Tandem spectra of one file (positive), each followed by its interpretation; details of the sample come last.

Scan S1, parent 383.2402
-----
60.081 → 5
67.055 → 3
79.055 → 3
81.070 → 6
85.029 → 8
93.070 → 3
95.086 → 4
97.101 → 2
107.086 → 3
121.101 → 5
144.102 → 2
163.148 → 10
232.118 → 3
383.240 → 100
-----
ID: C19H36NaO6+; most likely C19H36O6 as [M+Na]+. No structure assigned. Another ion of the same compound would help confirm this. (p = 0.84). tR 257 s.
Peak formulas, by exact mass: 67.055 = C5H7+; 79.055 = C6H7+; 81.070 = C6H9+; 85.029 = C4H5O2+; 93.070 = C7H9+; 95.086 = C7H11+; 97.101 = C7H13+; 107.086 = C8H11+; 121.101 = C9H13+; 163.148 = C12H19+; 383.240 = C19H36NaO6+ (precursor)

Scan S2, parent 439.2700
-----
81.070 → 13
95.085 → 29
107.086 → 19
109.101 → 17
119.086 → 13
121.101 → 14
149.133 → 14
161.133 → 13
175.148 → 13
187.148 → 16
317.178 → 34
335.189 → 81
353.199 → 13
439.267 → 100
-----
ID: Ranked ion formulas (unconfirmed): C25H35N4O3+ (score 0.19, explains 100%). Fragments with one fitting formula: 161.133 C12H17+, 149.133 C11H17+, 121.101 C9H13+, 119.086 C9H11+, 109.101 C8H13+, 107.086 C8H11+, 95.085 C7H11+, 81.070 C6H9+. tR 249 s.

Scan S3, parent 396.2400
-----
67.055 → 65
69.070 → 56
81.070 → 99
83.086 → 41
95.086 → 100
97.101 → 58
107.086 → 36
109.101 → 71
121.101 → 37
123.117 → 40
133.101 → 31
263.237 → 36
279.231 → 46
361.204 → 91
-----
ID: C18H38NO6S+; most likely C18H34O6S as [M+NH4]+. No structure assigned. (p = 0.88). tR 253 s.
Peak formulas, by exact mass: 67.055 = C5H7+; 69.070 = C5H9+; 81.070 = C6H9+; 83.086 = C6H11+; 95.086 = C7H11+; 97.101 = C7H13+; 107.086 = C8H11+; 109.101 = C8H13+; 121.101 = C9H13+; 123.117 = C9H15+; 133.101 = C10H13+; 361.204 = C18H33O5S+ loss of H2O + NH3

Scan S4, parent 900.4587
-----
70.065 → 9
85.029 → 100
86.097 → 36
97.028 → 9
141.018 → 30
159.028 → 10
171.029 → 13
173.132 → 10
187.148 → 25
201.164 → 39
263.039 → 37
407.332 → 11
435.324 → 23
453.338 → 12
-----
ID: Fragments with one fitting formula: 173.132 C13H17+, 86.097 C5H12N+, 85.029 C4H5O2+, 70.065 C4H8N+. Often a marker: 86.097 (leucine or isoleucine immonium); isomers are possible. tR 256 s.

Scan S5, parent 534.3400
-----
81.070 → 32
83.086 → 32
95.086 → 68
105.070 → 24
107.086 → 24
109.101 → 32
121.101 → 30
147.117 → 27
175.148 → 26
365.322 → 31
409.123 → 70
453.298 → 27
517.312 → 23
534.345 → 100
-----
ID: Tentative composition C28H49NNaO7+. Another ion of the same compound would help confirm this. (p = 0.74). tR 260 s.
Peak formulas, by exact mass: 81.070 = C6H9+; 83.086 = C6H11+; 95.086 = C7H11+; 105.070 = C8H9+; 107.086 = C8H11+; 109.101 = C8H13+; 121.101 = C9H13+; 147.117 = C11H15+; 175.148 = C13H19+; 365.322 = C27H41+ loss of CH8NNaO7; 517.312 = C28H46NaO7+ loss of NH3; 534.345 = C28H49NNaO7+ (precursor)

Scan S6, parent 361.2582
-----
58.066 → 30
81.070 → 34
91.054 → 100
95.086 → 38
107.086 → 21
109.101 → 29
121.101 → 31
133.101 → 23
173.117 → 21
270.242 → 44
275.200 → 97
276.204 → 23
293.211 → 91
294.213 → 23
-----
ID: A weak lead: FA 18:1;O4 methyl ester, C19H36O6, [M+H]+. (p = 0.57). tR 258 s.
Peak formulas, by exact mass: 81.070 = C6H9+; 91.054 = C7H7+; 95.086 = C7H11+; 107.086 = C8H11+; 109.101 = C8H13+; 121.101 = C9H13+; 133.101 = C10H13+; 173.117 = C9H17O3+ loss of C10H20O3; 275.200 = C18H27O2+ loss of CH10O4; 293.211 = C18H29O3+ loss of CH8O3

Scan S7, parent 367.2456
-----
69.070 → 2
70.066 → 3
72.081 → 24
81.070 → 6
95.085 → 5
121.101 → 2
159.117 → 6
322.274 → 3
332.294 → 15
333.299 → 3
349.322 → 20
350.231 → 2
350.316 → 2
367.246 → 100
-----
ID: Fragments with one fitting formula: 159.117 C12H15+, 121.101 C9H13+, 95.085 C7H11+, 81.070 C6H9+, 72.081 C4H10N+, 70.066 C4H8N+, 69.070 C5H9+. tR 252 s.

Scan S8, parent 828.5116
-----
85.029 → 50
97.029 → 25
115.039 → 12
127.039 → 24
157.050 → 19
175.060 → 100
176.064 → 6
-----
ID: C43H74NO14+; most likely C43H70O14 as [M+NH4]+. No structure assigned. (p = 0.88). tR 259 s.
Peak formulas, by exact mass: 85.029 = C4H5O2+; 97.029 = C5H5O2+; 115.039 = C5H7O3+; 127.039 = C6H7O3+; 157.050 = C7H9O4+; 175.060 = C7H11O5+

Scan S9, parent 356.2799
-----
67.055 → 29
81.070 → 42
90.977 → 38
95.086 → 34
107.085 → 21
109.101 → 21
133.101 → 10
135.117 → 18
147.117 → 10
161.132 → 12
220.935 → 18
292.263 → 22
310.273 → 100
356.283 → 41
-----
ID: C20H38NO4+; most likely C20H37NO4 as [M+H]+. No structure assigned. A better scan would help confirm this. (p = 0.81). tR 251 s.
Ranked candidates for C20H37NO4 [M+H]+: 18-(carboxymethylamino)octadec-9-enoic acid, O=C(O)CCCCCCCC=CCCCCCCCCNCC(=O)O, p=5%; NC(CCCCCCCCC=CCCCCCCCC(=O)O)C(=O)O (in silico), p=5%; not listed, p=90%
Peak formulas, by exact mass: 67.055 = C5H7+; 81.070 = C6H9+; 95.086 = C7H11+; 107.085 = C8H11+; 109.101 = C8H13+; 133.101 = C10H13+; 135.117 = C10H15+; 147.117 = C11H15+; 161.132 = C12H17+ loss of C8H21NO4; 292.263 = C19H34NO+ loss of CH2O2 + H2O; 310.273 = C19H36NO2+ loss of CH2O2; 356.283 = C20H38NO4+ (precursor)

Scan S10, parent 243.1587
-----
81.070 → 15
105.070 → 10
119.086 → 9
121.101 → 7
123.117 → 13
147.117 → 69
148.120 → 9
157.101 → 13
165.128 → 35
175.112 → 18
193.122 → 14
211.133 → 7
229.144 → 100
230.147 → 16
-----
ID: A weak lead: FA 12:2;O2 methyl ester, C13H22O4, [M+H]+. (p = 0.54). tR 262 s.
Peak formulas, by exact mass: 81.070 = C6H9+ loss of C7H14O4; 105.070 = C8H9+ loss of C5H14O4; 119.086 = C9H11+ loss of C4H12O4; 121.101 = C9H13+ loss of C4H10O4; 123.117 = C9H15+ loss of C4H8O4; 147.117 = C11H15+ loss of C2H8O4; 157.101 = C12H13+ loss of CH10O4; 165.128 = C11H17O+ loss of C2H6O3; 175.112 = C12H15O+ loss of CH8O3; 193.122 = C12H17O2+ loss of CH6O2; 211.133 = C12H19O3+ loss of CH4O; 229.144 = C12H21O4+ loss of CH2

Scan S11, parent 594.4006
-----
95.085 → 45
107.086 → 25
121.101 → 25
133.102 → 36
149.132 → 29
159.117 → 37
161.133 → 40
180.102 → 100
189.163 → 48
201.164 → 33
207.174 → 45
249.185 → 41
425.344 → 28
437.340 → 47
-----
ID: Composition C33H56NO8+; not identified further. A better scan would help confirm this. (p = 0.91). tR 252 s.
Peak formulas, by exact mass: 95.085 = C7H11+; 107.086 = C8H11+; 121.101 = C9H13+; 133.102 = C10H13+; 149.132 = C11H17+; 159.117 = C12H15+; 161.133 = C12H17+; 180.102 = C10H14NO2+; 189.163 = C14H21+; 201.164 = C15H21+; 207.174 = C14H23O+; 249.185 = C16H25O2+; 425.344 = C29H45O2+ loss of C4H11NO6; 437.340 = C30H45O2+ loss of C3H11NO6

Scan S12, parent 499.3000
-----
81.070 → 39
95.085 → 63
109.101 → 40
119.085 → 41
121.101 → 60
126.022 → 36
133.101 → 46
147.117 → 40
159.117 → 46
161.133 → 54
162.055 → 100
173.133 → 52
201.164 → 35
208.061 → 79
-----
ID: Tentative composition C28H44NaO6+. Another ion of the same compound would help confirm this. (p = 0.67). tR 260 s.
Peak formulas, by exact mass: 81.070 = C6H9+; 95.085 = C7H11+; 109.101 = C8H13+; 119.085 = C9H11+; 121.101 = C9H13+; 133.101 = C10H13+; 147.117 = C11H15+; 159.117 = C12H15+; 161.133 = C12H17+; 173.133 = C13H17+; 201.164 = C15H21+

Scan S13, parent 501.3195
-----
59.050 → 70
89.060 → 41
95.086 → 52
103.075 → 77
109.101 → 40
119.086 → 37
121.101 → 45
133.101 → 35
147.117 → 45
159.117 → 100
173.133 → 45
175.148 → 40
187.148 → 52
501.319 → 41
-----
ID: Fragments with one fitting formula: 173.133 C13H17+, 159.117 C12H15+, 147.117 C11H15+, 133.101 C10H13+, 121.101 C9H13+, 119.086 C9H11+, 109.101 C8H13+, 95.086 C7H11+, 89.060 C4H9O2+, 59.050 C3H7O+. Often a marker: 89.060 (polyethylene glycol unit); isomers are possible. tR 245 s.

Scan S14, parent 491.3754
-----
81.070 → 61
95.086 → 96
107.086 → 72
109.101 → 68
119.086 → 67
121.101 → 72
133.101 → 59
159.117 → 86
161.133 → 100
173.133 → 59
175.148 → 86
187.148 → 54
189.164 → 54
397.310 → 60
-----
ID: C30H51O5+; most likely C30H50O5 as [M+H]+. No structure assigned. (p = 0.88). tR 260 s.
Peak formulas, by exact mass: 81.070 = C6H9+; 95.086 = C7H11+; 107.086 = C8H11+; 109.101 = C8H13+; 119.086 = C9H11+; 121.101 = C9H13+; 133.101 = C10H13+; 159.117 = C12H15+; 161.133 = C12H17+; 173.133 = C13H17+; 175.148 = C13H19+; 187.148 = C14H19+; 189.164 = C14H21+; 397.310 = C27H41O2+ loss of C3H10O3

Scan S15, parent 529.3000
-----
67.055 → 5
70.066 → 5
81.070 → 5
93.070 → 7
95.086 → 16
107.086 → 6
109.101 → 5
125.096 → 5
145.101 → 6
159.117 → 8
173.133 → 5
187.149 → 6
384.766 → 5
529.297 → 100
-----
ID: Fragments with one fitting formula: 173.133 C13H17+, 159.117 C12H15+, 145.101 C11H13+, 109.101 C8H13+, 107.086 C8H11+, 95.086 C7H11+, 93.070 C7H9+, 81.070 C6H9+, 70.066 C4H8N+, 67.055 C5H7+. Often a marker: 70.066 (proline immonium); isomers are possible. tR 246 s.

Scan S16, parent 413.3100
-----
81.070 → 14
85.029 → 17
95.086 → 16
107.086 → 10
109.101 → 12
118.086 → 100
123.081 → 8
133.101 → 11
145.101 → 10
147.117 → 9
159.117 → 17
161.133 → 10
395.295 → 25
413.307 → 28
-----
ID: Fragments with one fitting formula: 161.133 C12H17+, 159.117 C12H15+, 147.117 C11H15+, 145.101 C11H13+, 133.101 C10H13+, 118.086 C5H12NO2+, 109.101 C8H13+, 107.086 C8H11+, 95.086 C7H11+, 85.029 C4H5O2+, 81.070 C6H9+. tR 252 s.

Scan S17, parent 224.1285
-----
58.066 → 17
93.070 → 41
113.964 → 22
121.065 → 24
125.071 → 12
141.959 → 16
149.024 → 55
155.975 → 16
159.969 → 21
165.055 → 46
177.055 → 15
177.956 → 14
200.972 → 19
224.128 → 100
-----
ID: Tentative composition C12H18NO3+. tR 263 s.

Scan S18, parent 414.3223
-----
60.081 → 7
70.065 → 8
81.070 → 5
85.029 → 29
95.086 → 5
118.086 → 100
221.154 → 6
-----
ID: Tentative composition C23H44NO5+. (p = 0.88). tR 248 s.
Peak formulas, by exact mass: 60.081 = C3H10N+; 70.065 = C4H8N+; 81.070 = C6H9+; 85.029 = C4H5O2+; 95.086 = C7H11+; 118.086 = C5H12NO2+; 221.154 = C14H21O2+ loss of C9H23NO3

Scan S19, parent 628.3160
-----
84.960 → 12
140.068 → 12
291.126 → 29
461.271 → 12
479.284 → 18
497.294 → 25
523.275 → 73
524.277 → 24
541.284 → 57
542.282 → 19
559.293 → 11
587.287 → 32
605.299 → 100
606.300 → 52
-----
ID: Unassigned. tR 264 s.

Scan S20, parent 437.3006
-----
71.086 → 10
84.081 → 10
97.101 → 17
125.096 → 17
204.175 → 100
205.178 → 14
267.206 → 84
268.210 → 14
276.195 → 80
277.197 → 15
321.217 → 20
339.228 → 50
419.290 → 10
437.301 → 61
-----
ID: Tentative composition C24H41N2O5+. (p = 0.64). tR 255 s.
Peak formulas, by exact mass: 71.086 = C5H11+; 84.081 = C5H10N+; 97.101 = C7H13+; 125.096 = C8H13O+; 204.175 = C14H22N+; 267.206 = C15H27N2O2+ loss of C9H14O3; 276.195 = C17H26NO2+ loss of C7H15NO3; 321.217 = C18H29N2O3+ loss of C6H12O2; 339.228 = C18H31N2O4+ loss of C6H10O; 419.290 = C24H39N2O4+ loss of H2O; 437.301 = C24H41N2O5+ (precursor)

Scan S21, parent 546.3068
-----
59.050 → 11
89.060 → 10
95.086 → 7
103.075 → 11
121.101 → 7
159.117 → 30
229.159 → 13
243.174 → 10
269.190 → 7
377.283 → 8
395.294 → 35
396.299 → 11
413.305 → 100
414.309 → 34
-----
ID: Tentative composition C27H48NO8S+. tR 253 s.

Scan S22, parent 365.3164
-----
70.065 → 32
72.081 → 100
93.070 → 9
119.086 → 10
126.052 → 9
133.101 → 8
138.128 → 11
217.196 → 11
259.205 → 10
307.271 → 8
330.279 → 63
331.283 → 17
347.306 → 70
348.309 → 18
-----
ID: A weak lead: FA 18:3;O amide of putrescine, C22H40N2O2, [M+H]+. (p = 0.81). tR 255 s.
Peak formulas, by exact mass: 70.065 = C4H8N+; 72.081 = C4H10N+; 93.070 = C7H9+; 119.086 = C9H11+; 133.101 = C10H13+; 138.128 = C9H16N+; 217.196 = C16H25+ loss of C6H16N2O2; 330.279 = C22H36NO+ loss of H2O + NH3; 347.306 = C22H39N2O+ loss of H2O

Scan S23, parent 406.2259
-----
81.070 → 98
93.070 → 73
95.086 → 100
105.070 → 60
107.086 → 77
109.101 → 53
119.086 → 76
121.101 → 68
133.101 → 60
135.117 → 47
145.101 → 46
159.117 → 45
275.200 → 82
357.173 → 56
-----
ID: Ranked ion formulas (unconfirmed): C19H36NO6S+ (score 0.26, explains 96%). Fragments with one fitting formula: 159.117 C12H15+, 145.101 C11H13+, 135.117 C10H15+, 133.101 C10H13+, 121.101 C9H13+, 119.086 C9H11+, 109.101 C8H13+, 107.086 C8H11+, 105.070 C8H9+, 95.086 C7H11+, 93.070 C7H9+, 81.070 C6H9+. tR 260 s.

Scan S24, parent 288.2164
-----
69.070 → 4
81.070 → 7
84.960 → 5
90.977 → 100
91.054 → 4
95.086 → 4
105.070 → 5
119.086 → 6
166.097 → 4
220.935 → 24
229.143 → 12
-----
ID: Tentative composition C15H30NO4+. A better scan would help confirm this. Some main peaks are unassigned, so the spectrum may be mixed. tR 261 s.

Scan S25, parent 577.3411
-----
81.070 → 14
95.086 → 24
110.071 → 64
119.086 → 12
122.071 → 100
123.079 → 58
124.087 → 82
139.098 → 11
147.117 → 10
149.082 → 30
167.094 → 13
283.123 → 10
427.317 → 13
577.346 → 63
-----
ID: Fragments with one fitting formula: 147.117 C11H15+, 119.086 C9H11+, 95.086 C7H11+, 81.070 C6H9+. tR 249 s.

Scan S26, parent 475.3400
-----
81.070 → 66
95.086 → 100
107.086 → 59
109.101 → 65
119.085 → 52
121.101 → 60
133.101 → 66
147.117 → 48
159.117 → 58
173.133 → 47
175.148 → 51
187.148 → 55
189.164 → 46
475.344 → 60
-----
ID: Fragments with one fitting formula: 173.133 C13H17+, 159.117 C12H15+, 147.117 C11H15+, 133.101 C10H13+, 121.101 C9H13+, 119.085 C9H11+, 109.101 C8H13+, 107.086 C8H11+, 95.086 C7H11+, 81.070 C6H9+. tR 258 s.

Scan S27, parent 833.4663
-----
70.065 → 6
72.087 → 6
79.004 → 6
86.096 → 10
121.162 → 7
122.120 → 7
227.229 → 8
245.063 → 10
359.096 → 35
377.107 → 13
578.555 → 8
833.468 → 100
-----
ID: Fragments with one fitting formula: 86.096 C5H12N+, 70.065 C4H8N+. Often a marker: 86.096 (leucine or isoleucine immonium), 70.065 (proline immonium); isomers are possible. tR 262 s.

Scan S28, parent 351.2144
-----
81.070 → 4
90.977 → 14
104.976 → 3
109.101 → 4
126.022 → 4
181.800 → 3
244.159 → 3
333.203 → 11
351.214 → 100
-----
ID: Tentative composition C20H31O5+. A better scan would help confirm this. tR 245 s.

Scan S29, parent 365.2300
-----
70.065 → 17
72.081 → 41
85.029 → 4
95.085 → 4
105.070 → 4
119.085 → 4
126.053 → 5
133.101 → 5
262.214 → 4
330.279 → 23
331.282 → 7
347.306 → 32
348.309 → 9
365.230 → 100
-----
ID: Fragments with one fitting formula: 133.101 C10H13+, 119.085 C9H11+, 105.070 C8H9+, 95.085 C7H11+, 85.029 C4H5O2+, 72.081 C4H10N+, 70.065 C4H8N+. Often a marker: 70.065 (proline immonium); isomers are possible. tR 256 s.

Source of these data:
Species: Mus musculus
Acquired on: Q Exactive
Study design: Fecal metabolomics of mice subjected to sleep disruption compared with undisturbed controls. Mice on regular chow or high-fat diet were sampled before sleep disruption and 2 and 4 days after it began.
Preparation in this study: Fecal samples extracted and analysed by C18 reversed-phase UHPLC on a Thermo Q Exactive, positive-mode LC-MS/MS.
Medium: regular chow diet
Material: feces
Treatment: sleep disruption
Strain: C57BL/6N
Latitude and longitude as deposited: 42.06 N, 87.67 W
Time: day 2 of sleep disruption
Method: C18 RP UHPLC, Q Exactive, positive mode
Project: ONR MouseStudy
